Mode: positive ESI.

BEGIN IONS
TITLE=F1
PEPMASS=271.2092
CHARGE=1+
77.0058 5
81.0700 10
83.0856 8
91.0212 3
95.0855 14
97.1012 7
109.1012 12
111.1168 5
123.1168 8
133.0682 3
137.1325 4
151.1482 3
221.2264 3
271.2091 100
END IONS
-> Ion C16H31OS+, likely [M+H]+ of C16H30OS; structure open. (p = 0.88). Observed at 10.5 min.
Assigned peaks: 77.0058 = C2H5OS+ | 81.0700 = C6H9+ | 83.0856 = C6H11+ | 91.0212 = C3H7OS+ | 95.0855 = C7H11+ | 97.1012 = C7H13+ | 109.1012 = C8H13+ | 111.1168 = C8H15+ | 123.1168 = C9H15+ | 133.0682 = C6H13OS+ | 137.1325 = C10H17+ | 151.1482 = C11H19+ | 221.2264 = C16H29+ | 271.2091 = C16H31OS+ (precursor)

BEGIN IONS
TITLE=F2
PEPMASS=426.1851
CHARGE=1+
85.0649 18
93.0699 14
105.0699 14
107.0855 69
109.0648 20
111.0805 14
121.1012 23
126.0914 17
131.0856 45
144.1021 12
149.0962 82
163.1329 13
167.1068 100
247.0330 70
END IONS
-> Ion C18H37BrNO5+, likely [M+NH4]+ of C18H33BrO5; structure open. (p = 0.74). Observed at 10.4 min.
Assigned peaks: 85.0649 = C5H9O+ | 93.0699 = C7H9+ | 105.0699 = C8H9+ | 107.0855 = C8H11+ | 109.0648 = C7H9O+ | 111.0805 = C7H11O+ | 131.0856 = C10H11+ | 149.0962 = C10H13O+ | 163.1329 = C8H19O3+ | 167.1068 = C10H15O2+

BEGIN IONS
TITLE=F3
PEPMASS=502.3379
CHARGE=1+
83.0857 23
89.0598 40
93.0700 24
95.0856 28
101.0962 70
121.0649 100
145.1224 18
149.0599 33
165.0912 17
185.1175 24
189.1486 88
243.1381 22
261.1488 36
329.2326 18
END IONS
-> Ion C26H48NO8+, likely [M+NH4]+ of C26H44O8; structure open. (p = 0.86). Observed at 10.2 min.
Assigned peaks: 83.0857 = C6H11+ | 89.0598 = C4H9O2+ | 93.0700 = C7H9+ | 95.0856 = C7H11+ | 101.0962 = C6H13O+ | 121.0649 = C8H9O+ | 145.1224 = C8H17O2+ | 149.0599 = C9H9O2+ | 165.0912 = C10H13O2+ | 185.1175 = C10H17O3+ | 189.1486 = C10H21O3+ | 243.1381 = C16H19O2+ | 261.1488 = C16H21O3+ | 329.2326 = C18H33O5+

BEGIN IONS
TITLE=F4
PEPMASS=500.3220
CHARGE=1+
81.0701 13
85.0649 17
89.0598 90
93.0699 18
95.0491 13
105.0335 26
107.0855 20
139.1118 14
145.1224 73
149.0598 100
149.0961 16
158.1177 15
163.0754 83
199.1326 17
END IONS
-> Tentative composition C26H46NO8+. (p = 0.81). Observed at 10.4 min.
Assigned peaks: 81.0701 = C6H9+ | 85.0649 = C5H9O+ | 89.0598 = C4H9O2+ | 93.0699 = C7H9+ | 95.0491 = C6H7O+ | 105.0335 = C7H5O+ | 107.0855 = C8H11+ | 139.1118 = C9H15O+ | 145.1224 = C8H17O2+ | 149.0598 = C9H9O2+ | 149.0961 = C10H13O+ | 158.1177 = C8H16NO2+ | 163.0754 = C10H11O2+ | 199.1326 = C11H19O3+

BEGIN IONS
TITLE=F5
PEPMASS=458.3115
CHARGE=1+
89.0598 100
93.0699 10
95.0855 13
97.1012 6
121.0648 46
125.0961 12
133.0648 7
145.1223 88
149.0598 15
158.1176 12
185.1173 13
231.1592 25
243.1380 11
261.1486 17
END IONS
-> Ion C24H44NO7+, likely [M+NH4]+ of C24H40O7; structure open. (p = 0.89). Observed at 10.3 min.
Ranked candidates for C24H40O7 [M+NH4]+: CCCCOCCOCCOC(=O)CCCCCCC(O)OCCOc1ccccc1 (in silico) 10% | none of these 90%
Assigned peaks: 93.0699 = C7H9+ | 95.0855 = C7H11+ | 97.1012 = C7H13+ | 121.0648 = C8H9O+ | 125.0961 = C8H13O+ | 133.0648 = C9H9O+ | 145.1223 = C8H17O2+ | 149.0598 = C9H9O2+ | 158.1176 = C8H16NO2+ | 185.1173 = C10H17O3+ | 231.1592 = C12H23O4+ | 243.1380 = C16H19O2+

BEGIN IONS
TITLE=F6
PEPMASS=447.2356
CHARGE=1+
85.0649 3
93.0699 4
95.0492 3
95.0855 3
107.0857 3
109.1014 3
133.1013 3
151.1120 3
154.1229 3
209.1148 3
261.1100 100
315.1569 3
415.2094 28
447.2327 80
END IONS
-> Precursor loses CH4O to 415.2094. Formula candidates: C23H36NaO7+ 0.10. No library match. Observed at 10.3 min.

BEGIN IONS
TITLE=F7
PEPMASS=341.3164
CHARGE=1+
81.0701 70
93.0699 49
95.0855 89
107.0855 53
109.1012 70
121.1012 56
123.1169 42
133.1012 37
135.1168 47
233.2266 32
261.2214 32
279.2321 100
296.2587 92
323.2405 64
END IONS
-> Tentative composition C20H41N2O2+. Another ion of the same compound would help confirm this. (p = 0.76). Observed at 10.4 min.
Assigned peaks: 81.0701 = C6H9+ | 93.0699 = C7H9+ | 95.0855 = C7H11+ | 107.0855 = C8H11+ | 109.1012 = C8H13+ | 123.1169 = C9H15+ | 133.1012 = C10H13+ | 135.1168 = C10H15+ | 233.2266 = C17H29+ | 296.2587 = C18H34NO2+

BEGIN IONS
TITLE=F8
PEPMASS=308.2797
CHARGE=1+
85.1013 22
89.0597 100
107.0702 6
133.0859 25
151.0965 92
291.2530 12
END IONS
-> [M+NH4]+ of C16H34O4; a weak lead is 2-[2-(2-decoxyethoxy)ethoxy]ethanol, CCCCCCCCCCOCCOCCOCCO or something close to it. (p = 0.56). Observed at 10.4 min.
Ranked candidates for C16H34O4 [M+NH4]+: 2-[2-(2-decoxyethoxy)ethoxy]ethanol, CCCCCCCCCCOCCOCCOCCO 56% | 2-[2-[2-(8-methylnonoxy)ethoxy]ethoxy]ethanol, CC(C)CCCCCCCOCCOCCOCCO 11% | none of these 33%
Assigned peaks: 85.1013 = C6H13+ | 107.0702 = C4H11O3+ | 151.0965 = C6H15O4+ | 291.2530 = C16H35O4+

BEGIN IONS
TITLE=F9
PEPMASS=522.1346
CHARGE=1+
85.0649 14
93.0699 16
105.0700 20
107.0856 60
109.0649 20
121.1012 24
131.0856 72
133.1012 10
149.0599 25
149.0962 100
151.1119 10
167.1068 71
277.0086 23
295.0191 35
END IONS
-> Fragments with one fitting formula: 167.1068 C10H15O2+, 151.1119 C10H15O+, 149.0962 C10H13O+, 133.1012 C10H13+, 131.0856 C10H11+, 109.0649 C7H9O+, 107.0856 C8H11+, 105.0700 C8H9+, 93.0699 C7H9+, 85.0649 C5H9O+. Formula: undetermined. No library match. Observed at 10.5 min.

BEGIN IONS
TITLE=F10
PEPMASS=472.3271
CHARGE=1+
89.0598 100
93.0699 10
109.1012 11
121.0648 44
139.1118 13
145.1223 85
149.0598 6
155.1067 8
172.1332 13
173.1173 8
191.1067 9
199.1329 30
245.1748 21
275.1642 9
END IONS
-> Ion C25H46NO7+, likely [M+NH4]+ of C25H42O7; structure open. (p = 0.71). Observed at 10.4 min.
Assigned peaks: 93.0699 = C7H9+ | 109.1012 = C8H13+ | 121.0648 = C8H9O+ | 139.1118 = C9H15O+ | 145.1223 = C8H17O2+ | 149.0598 = C9H9O2+ | 155.1067 = C9H15O2+ | 172.1332 = C9H18NO2+ | 173.1173 = C9H17O3+ | 191.1067 = C12H15O2+ | 199.1329 = C11H19O3+ | 245.1748 = C13H25O4+

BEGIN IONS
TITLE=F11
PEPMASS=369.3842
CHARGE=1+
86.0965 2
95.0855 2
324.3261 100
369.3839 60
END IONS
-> [M+H]+ of C23H48N2O; probably Stearamidopropyl dimethylamine, CCCCCCCCCCCCCCCCCC(=O)NCCCN(C)C or a near isomer. (p = 0.81). Observed at 10.3 min.
Ranked candidates for C23H48N2O [M+H]+: Stearamidopropyl dimethylamine, CCCCCCCCCCCCCCCCCC(=O)NCCCN(C)C 81% | none of these 19%
Assigned peaks: 324.3261 = C21H42NO+ | 369.3839 = C23H49N2O+ (precursor)

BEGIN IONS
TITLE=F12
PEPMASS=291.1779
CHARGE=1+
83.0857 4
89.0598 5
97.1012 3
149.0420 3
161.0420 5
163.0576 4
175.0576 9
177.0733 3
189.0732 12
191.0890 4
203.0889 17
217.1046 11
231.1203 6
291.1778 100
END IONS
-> Tentative composition C18H27OS+. (p = 0.90). Observed at 10.4 min.
Assigned peaks: 83.0857 = C6H11+ | 97.1012 = C7H13+ | 149.0420 = C9H9S+ | 161.0420 = C10H9S+ | 163.0576 = C10H11S+ | 175.0576 = C11H11S+ | 177.0733 = C11H13S+ | 189.0732 = C12H13S+ | 191.0890 = C12H15S+ | 203.0889 = C13H15S+ | 217.1046 = C14H17S+ | 231.1203 = C15H19S+ | 291.1778 = C18H27OS+ (precursor)

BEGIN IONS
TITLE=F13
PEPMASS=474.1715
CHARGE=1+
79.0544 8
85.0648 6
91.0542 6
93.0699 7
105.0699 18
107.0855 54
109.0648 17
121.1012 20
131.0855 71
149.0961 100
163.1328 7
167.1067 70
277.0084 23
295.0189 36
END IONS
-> Fragments with one fitting formula: 167.1067 C10H15O2+, 163.1328 C8H19O3+, 149.0961 C10H13O+, 131.0855 C10H11+, 109.0648 C7H9O+, 107.0855 C8H11+, 105.0699 C8H9+, 93.0699 C7H9+, 91.0542 C7H7+, 85.0648 C5H9O+, 79.0544 C6H7+. Formula: undetermined. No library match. Observed at 10.5 min.

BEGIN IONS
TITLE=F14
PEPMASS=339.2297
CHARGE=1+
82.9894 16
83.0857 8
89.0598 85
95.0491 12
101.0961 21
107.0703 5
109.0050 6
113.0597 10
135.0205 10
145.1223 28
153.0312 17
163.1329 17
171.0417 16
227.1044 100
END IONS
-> Tentative composition C16H36O5P+. (p = 0.88). Observed at 10.5 min.
Assigned peaks: 82.9894 = H4O3P+ | 83.0857 = C6H11+ | 89.0598 = C4H9O2+ | 95.0491 = C6H7O+ | 101.0961 = C6H13O+ | 109.0050 = C2H6O3P+ | 113.0597 = C6H9O2+ | 135.0205 = C4H8O3P+ | 145.1223 = C8H17O2+ | 153.0312 = C4H10O4P+ | 171.0417 = C4H12O5P+ | 227.1044 = C8H20O5P+

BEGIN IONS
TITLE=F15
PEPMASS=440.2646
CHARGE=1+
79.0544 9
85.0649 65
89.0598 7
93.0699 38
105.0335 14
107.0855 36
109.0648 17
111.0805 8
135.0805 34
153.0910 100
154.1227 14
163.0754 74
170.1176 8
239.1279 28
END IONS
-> Ion C23H38NO7+, likely [M+NH4]+ of C23H34O7; structure open. (p = 0.89). Observed at 10.5 min.
Assigned peaks: 79.0544 = C6H7+ | 85.0649 = C5H9O+ | 89.0598 = C4H9O2+ | 93.0699 = C7H9+ | 105.0335 = C7H5O+ | 107.0855 = C8H11+ | 109.0648 = C7H9O+ | 111.0805 = C7H11O+ | 135.0805 = C9H11O+ | 153.0910 = C9H13O2+ | 154.1227 = C9H16NO+ | 163.0754 = C10H11O2+ | 170.1176 = C9H16NO2+ | 239.1279 = C13H19O4+

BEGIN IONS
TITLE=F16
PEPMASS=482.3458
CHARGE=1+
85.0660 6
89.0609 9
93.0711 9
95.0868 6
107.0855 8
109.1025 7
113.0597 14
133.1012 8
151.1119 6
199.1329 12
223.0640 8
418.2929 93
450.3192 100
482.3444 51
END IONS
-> Tentative composition C25H49NNaO6+. Another ion of the same compound would help confirm this. (p = 0.58). Observed at 10.3 min.
Assigned peaks: 107.0855 = C8H11+ | 113.0597 = C6H9O2+ | 133.1012 = C10H13+ | 151.1119 = C10H15O+ | 199.1329 = C11H19O3+ | 450.3192 = C24H45NNaO5+ | 482.3444 = C25H49NNaO6+ (precursor)

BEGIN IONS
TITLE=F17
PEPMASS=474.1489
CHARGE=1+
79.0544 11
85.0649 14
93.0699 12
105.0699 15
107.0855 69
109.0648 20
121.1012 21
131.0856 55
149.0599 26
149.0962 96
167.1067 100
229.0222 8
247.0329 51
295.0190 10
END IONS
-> Fragments with one fitting formula: 167.1067 C10H15O2+, 149.0962 C10H13O+, 131.0856 C10H11+, 109.0648 C7H9O+, 107.0855 C8H11+, 105.0699 C8H9+, 93.0699 C7H9+, 85.0649 C5H9O+, 79.0544 C6H7+. Formula candidates: C20H25N3NaO9+ 0.13. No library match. Observed at 10.3 min.

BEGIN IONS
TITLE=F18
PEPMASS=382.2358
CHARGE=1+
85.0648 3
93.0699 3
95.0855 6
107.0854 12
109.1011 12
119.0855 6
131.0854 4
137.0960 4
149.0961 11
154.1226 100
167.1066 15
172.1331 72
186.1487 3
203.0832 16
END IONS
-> Fragments with one fitting formula: 172.1331 C9H18NO2+, 154.1226 C9H16NO+, 149.0961 C10H13O+, 119.0855 C9H11+, 109.1011 C8H13+, 107.0854 C8H11+, 95.0855 C7H11+. Formula: undetermined. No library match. Observed at 10.3 min.

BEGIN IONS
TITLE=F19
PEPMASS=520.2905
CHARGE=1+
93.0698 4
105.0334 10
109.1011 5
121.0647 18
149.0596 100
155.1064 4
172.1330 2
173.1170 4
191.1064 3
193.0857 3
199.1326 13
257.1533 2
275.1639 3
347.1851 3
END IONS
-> Tentative composition C28H42NO8+. (p = 0.63). Observed at 10.4 min.
Assigned peaks: 105.0334 = C7H5O+ | 109.1011 = C8H13+ | 121.0647 = C8H9O+ | 149.0596 = C9H9O2+ | 199.1326 = C11H19O3+

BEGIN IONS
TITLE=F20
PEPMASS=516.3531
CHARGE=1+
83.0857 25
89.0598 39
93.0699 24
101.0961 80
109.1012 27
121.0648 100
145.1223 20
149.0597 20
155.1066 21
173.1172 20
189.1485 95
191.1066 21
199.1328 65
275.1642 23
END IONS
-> Ion C27H50NO8+, likely [M+NH4]+ of C27H46O8; structure open. (p = 0.86). Observed at 10.4 min.
Assigned peaks: 83.0857 = C6H11+ | 93.0699 = C7H9+ | 101.0961 = C6H13O+ | 109.1012 = C8H13+ | 121.0648 = C8H9O+ | 145.1223 = C8H17O2+ | 149.0597 = C9H9O2+ | 155.1066 = C9H15O2+ | 173.1172 = C9H17O3+ | 189.1485 = C10H21O3+ | 191.1066 = C12H15O2+ | 199.1328 = C11H19O3+ | 275.1642 = C17H23O3+

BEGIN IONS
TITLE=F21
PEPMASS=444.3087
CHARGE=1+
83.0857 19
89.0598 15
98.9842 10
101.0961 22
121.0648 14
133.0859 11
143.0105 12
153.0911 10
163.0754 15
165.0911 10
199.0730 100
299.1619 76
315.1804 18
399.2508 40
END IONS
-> Ion C20H47NO7P+, likely [M+NH4]+ of C20H43O7P; structure open. (p = 0.79). Observed at 10.5 min.
Ranked candidates for C20H43O7P [M+NH4]+: CCCCCCOCCOP(=O)(OCCOCCCC)OCCOCCCC (in silico) 10% | none of these 90%
Assigned peaks: 83.0857 = C6H11+ | 89.0598 = C4H9O2+ | 98.9842 = H4O4P+ | 101.0961 = C6H13O+ | 121.0648 = C8H9O+ | 133.0859 = C6H13O3+ | 143.0105 = C2H8O5P+ | 153.0911 = C9H13O2+ | 163.0754 = C10H11O2+ | 165.0911 = C10H13O2+ | 199.0730 = C6H16O5P+ | 299.1619 = C12H28O6P+ | 399.2508 = C18H40O7P+

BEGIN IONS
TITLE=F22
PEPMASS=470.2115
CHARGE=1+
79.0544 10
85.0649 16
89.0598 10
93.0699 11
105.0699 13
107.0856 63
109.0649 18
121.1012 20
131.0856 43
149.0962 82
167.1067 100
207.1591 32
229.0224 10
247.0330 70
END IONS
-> Fragments with one fitting formula: 167.1067 C10H15O2+, 149.0962 C10H13O+, 131.0856 C10H11+, 109.0649 C7H9O+, 107.0856 C8H11+, 105.0699 C8H9+, 93.0699 C7H9+, 89.0598 C4H9O2+, 85.0649 C5H9O+, 79.0544 C6H7+. Formula: undetermined. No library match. Observed at 10.3 min.

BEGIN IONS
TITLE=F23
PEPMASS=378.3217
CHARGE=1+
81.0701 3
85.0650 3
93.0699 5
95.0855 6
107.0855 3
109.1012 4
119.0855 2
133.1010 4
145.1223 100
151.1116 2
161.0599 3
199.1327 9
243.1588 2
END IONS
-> Ion C20H44NO5+, likely [M+NH4]+ of C20H40O5; structure open. This scan alone may not settle the call. (p = 0.83). Observed at 10.4 min.
Ranked candidates: 1,6,11,16,21-pentaoxacyclopentacosane, C1CCOCCCCOCCCCOCCCCOCCCCOC1 as [M+NH4]+ 48% | 4-[4-[4-[4-(4-aminobutoxy)butoxy]butoxy]butoxy]butan-1-ol, NCCCCOCCCCOCCCCOCCCCOCCCCO as [M+H]+ 4% | none of these 48%
Assigned peaks: 93.0699 = C7H9+ | 95.0855 = C7H11+ | 109.1012 = C8H13+ | 145.1223 = C8H17O2+ | 199.1327 = C11H19O3+

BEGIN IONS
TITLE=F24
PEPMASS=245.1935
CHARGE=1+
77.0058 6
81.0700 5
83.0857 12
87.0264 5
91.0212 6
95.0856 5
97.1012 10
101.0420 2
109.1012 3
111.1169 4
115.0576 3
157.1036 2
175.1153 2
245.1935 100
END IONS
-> Ion C14H29OS+, likely [M+H]+ of C14H28OS; structure open. (p = 0.90). Observed at 10.4 min.
Assigned peaks: 77.0058 = C2H5OS+ | 81.0700 = C6H9+ | 83.0857 = C6H11+ | 87.0264 = C4H7S+ | 91.0212 = C3H7OS+ | 95.0856 = C7H11+ | 97.1012 = C7H13+ | 101.0420 = C5H9S+ | 109.1012 = C8H13+ | 111.1169 = C8H15+ | 115.0576 = C6H11S+ | 175.1153 = C9H19OS+ | 245.1935 = C14H29OS+ (precursor)

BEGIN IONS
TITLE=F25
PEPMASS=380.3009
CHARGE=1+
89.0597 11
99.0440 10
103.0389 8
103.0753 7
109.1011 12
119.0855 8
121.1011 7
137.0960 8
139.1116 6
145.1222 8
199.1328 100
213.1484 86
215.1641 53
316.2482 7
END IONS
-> Ion C19H42NO6+, likely [M+NH4]+ of C19H38O6; structure open. Observed at 10.5 min.

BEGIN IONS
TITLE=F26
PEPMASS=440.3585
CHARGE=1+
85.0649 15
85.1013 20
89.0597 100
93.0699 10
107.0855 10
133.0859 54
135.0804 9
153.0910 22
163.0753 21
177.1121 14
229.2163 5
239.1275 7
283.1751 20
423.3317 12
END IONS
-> [M+NH4]+ of C22H46O7; a weak lead is CCCCCCCCCCOCCOCCOCCOCCOCCOCCO or something close to it. (p = 0.51). Observed at 10.4 min.
Ranked candidates for C22H46O7 [M+NH4]+: CCCCCCCCCCOCCOCCOCCOCCOCCOCCO 16% | none of these 84%
Assigned peaks: 85.0649 = C5H9O+ | 85.1013 = C6H13+ | 89.0597 = C4H9O2+ | 93.0699 = C7H9+ | 107.0855 = C8H11+ | 133.0859 = C6H13O3+ | 135.0804 = C9H11O+ | 153.0910 = C9H13O2+ | 163.0753 = C10H11O2+ | 177.1121 = C8H17O4+ | 229.2163 = C14H29O2+ | 283.1751 = C12H27O7+ | 423.3317 = C22H47O7+

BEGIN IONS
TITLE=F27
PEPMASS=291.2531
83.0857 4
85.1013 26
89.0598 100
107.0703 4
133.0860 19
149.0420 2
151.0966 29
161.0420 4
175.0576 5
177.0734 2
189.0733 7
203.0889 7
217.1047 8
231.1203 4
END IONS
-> [M+H]+ of C16H34O4; a weak lead is 2-[2-(2-decoxyethoxy)ethoxy]ethanol, CCCCCCCCCCOCCOCCOCCO or something close to it. Likely class: Organooxygen compounds. (p = 0.55). Observed at 10.4 min.
Ranked candidates for C16H34O4 [M+H]+: 2-[2-(2-decoxyethoxy)ethoxy]ethanol, CCCCCCCCCCOCCOCCOCCO 55% | 2-[2-[2-(8-methylnonoxy)ethoxy]ethoxy]ethanol, CC(C)CCCCCCCOCCOCCOCCO 7% | 2-[2-[2-(3-methylnonoxy)ethoxy]ethoxy]ethanol, CCCCCCC(C)CCOCCOCCOCCO 3% | 2-[2-[2-(7-methylnonoxy)ethoxy]ethoxy]ethanol, CCC(C)CCCCCCOCCOCCOCCO 3% | none of these 32%
Assigned peaks: 85.1013 = C6H13+ | 151.0966 = C6H15O4+

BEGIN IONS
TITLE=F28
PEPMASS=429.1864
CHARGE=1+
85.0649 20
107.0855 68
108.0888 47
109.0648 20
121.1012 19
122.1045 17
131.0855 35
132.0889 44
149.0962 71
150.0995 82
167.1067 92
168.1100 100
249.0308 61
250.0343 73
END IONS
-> Fragments with one fitting formula: 167.1067 C10H15O2+, 149.0962 C10H13O+, 131.0855 C10H11+, 109.0648 C7H9O+, 107.0855 C8H11+, 85.0649 C5H9O+. Formula: undetermined. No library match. Observed at 10.4 min.

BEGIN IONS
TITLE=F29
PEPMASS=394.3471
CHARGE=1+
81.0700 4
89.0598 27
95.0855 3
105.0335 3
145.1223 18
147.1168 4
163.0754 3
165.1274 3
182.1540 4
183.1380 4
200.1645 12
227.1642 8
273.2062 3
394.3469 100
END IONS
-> Fragments with one fitting formula: 165.1274 C11H17O+, 147.1168 C11H15+, 145.1223 C8H17O2+, 95.0855 C7H11+, 89.0598 C4H9O2+, 81.0700 C6H9+. Often a marker: 89.0598 (polyethylene glycol unit); isomers are possible. Formula: undetermined. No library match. Observed at 10.3 min.

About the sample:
Source given for the study: environmental samples
MS platform: Q Exactive
Preparation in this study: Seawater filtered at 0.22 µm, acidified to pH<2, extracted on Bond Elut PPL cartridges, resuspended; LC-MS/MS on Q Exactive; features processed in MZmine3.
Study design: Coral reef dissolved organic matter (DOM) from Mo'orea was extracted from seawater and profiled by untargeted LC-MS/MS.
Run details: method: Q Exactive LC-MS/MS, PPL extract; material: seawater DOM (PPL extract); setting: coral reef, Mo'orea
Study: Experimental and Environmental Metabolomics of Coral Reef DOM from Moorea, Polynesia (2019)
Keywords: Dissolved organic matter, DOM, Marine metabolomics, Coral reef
